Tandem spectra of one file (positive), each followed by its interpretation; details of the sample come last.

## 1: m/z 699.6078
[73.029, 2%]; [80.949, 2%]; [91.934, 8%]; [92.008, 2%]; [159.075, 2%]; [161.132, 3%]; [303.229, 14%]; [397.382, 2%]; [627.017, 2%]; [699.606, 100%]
C47H80NaO2+; most likely C47H80O2 as [M+Na]+. No structure assigned. Class: Steroids and steroid derivatives. A better scan would help confirm this. (p = 0.92). RT = 1033 s.
Peaks:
- 73.029 = C3H5O2+
- 303.229 = C18H32NaO2+
- 699.606 = C47H80NaO2+ (precursor)
Possible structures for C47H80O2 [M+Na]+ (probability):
- SE 29:1/18:2, CCCCCC=CCC=CCCCCCCCC(=O)OC1CCC2(C)C(=CCC3C2CCC2(C)C(C(C)CCC(CC)C(C)C)CCC32)C1 (29%)
- CCCCCC=CCC=CCCCCCCCC(=O)OC1CCC2(C)C3CCC4(C)C(CCC4C(C)CCC(C)C(C)C)C3=CCC2C1C (in silico) (4%)
- not listed (67%)

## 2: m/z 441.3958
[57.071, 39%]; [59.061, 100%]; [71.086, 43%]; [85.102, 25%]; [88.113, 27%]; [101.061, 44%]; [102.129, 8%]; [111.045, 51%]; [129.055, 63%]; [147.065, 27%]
C27H53O4+; most likely C27H52O4 as [M+H]+. No structure assigned. Class: Fatty Acyls. (p = 0.90). RT = 1033 s.
Peaks:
- 57.071 = C4H9+
- 71.086 = C5H11+
- 85.102 = C6H13+
- 101.061 = C5H9O2+
- 111.045 = C6H7O2+
- 129.055 = C6H9O3+
- 147.065 = C6H11O4+
Possible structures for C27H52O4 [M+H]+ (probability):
- CCCCCCCCCCCCCOC(=O)CCCCC(=O)OCCCCCCCC (in silico) (14%)
- not listed (86%)

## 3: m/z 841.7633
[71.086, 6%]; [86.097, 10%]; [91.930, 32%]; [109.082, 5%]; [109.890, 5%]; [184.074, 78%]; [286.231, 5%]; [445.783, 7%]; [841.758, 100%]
Fragments with one fitting formula: 86.097 C5H12N+, 71.086 C5H11+. RT = 1035 s

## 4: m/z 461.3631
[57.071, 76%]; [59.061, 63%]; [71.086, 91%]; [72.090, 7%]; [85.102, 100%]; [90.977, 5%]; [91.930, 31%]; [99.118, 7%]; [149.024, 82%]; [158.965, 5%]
[M+H]+ of C29H48O4; a weak lead is CC(C)CCCCCCCCOC(=O)c1ccccc1C(=O)OCCCCCCCC(C)C or something close to it. (p = 0.51). RT = 1036 s.
Peaks:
- 57.071 = C4H9+
- 71.086 = C5H11+
- 85.102 = C6H13+
- 99.118 = C7H15+
- 149.024 = C8H5O3+
Possible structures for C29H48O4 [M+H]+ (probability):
- CC(C)CCCCCCCCOC(=O)c1ccccc1C(=O)OCCCCCCCC(C)C (8%)
- 1-O-decyl 2-O-undecyl benzene-1,2-dicarboxylate, CCCCCCCCCCCOC(=O)c1ccccc1C(=O)OCCCCCCCCCC (8%)
- CC(C)CCCCCCCCCCOC(=O)c1ccccc1C(=O)OCCCCCC(C)C (5%)
- 1-O-decyl 2-O-(9-methyldecyl) benzene-1,2-dicarboxylate, CCCCCCCCCCOC(=O)c1ccccc1C(=O)OCCCCCCCCC(C)C (4%)
- 2-O-(8-methylnonyl) 1-O-undecyl benzene-1,2-dicarboxylate, CCCCCCCCCCCOC(=O)c1ccccc1C(=O)OCCCCCCCC(C)C (3%)
- not listed (72%)

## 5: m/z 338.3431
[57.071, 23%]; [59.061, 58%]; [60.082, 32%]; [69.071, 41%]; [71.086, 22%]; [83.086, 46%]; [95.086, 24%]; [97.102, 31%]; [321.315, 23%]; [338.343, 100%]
C22H44NO+; most likely C22H43NO as [M+H]+. No structure assigned. (p = 0.81). RT = 1037 s.
Peaks:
- 57.071 = C4H9+
- 60.082 = C3H10N+
- 69.071 = C5H9+
- 71.086 = C5H11+
- 83.086 = C6H11+
- 95.086 = C7H11+
- 97.102 = C7H13+
- 321.315 = C22H41O+ (loss of NH3)
- 338.343 = C22H44NO+ (precursor)

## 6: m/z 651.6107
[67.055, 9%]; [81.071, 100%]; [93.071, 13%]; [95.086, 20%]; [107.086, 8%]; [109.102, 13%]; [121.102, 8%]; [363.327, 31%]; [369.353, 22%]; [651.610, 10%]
Tentatively the lipid CE 18:1 (C45H78O2, [M+H]+). (p = 0.59). RT = 1037 s.
Peaks:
- 67.055 = C5H7+
- 81.071 = C6H9+
- 93.071 = C7H9+
- 95.086 = C7H11+
- 107.086 = C8H11+
- 109.102 = C8H13+
- 121.102 = C9H13+
- 363.327 = C24H43O2+
- 369.353 = C27H45+
- 651.610 = C45H79O2+ (precursor)

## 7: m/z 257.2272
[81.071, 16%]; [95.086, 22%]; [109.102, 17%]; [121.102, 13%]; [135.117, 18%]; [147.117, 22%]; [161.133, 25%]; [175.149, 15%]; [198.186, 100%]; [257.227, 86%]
The ion is C19H29+. (p = 0.97). RT = 1038 s.
Peaks:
- 81.071 = C6H9+
- 95.086 = C7H11+
- 109.102 = C8H13+
- 121.102 = C9H13+
- 135.117 = C10H15+
- 147.117 = C11H15+
- 161.133 = C12H17+ (loss of C7H12)
- 175.149 = C13H19+ (loss of C6H10)
- 257.227 = C19H29+ (precursor)
Possible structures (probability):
- CC12C=CCC1C1CC=C3CCCCC3(C)C1CC2 as [M+H]+ (21%)
- Androstenol, CC12C=CCC1C1CCC3CC(O)CCC3(C)C1CC2 as [M+H-H2O]+ (7%)
- Androstane-3,17-diol, CC12CCC3C(CCC4CC(O)CCC43C)C1CCC2O as [M+H-2H2O]+ (6%)
- CC12CCCC=C1CCC1C2CCC2(C)C(O)CCC12 as [M+H-H2O]+ (4%)
- not listed (62%)

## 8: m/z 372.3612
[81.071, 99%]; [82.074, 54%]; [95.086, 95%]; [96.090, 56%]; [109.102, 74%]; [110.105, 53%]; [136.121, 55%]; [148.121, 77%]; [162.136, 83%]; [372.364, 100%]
Fragments with one fitting formula: 109.102 C8H13+, 95.086 C7H11+, 81.071 C6H9+. RT = 1039 s

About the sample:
Source: Homo sapiens
Instrument: Q-Exactive
Preparation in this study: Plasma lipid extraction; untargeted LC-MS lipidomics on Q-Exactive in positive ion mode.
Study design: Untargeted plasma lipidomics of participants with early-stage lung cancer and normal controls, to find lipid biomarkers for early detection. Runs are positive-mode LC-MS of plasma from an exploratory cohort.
Method: positive mode LC-MS, Q-Exactive
Material: plasma
Clinical group: early-stage lung cancer
Study: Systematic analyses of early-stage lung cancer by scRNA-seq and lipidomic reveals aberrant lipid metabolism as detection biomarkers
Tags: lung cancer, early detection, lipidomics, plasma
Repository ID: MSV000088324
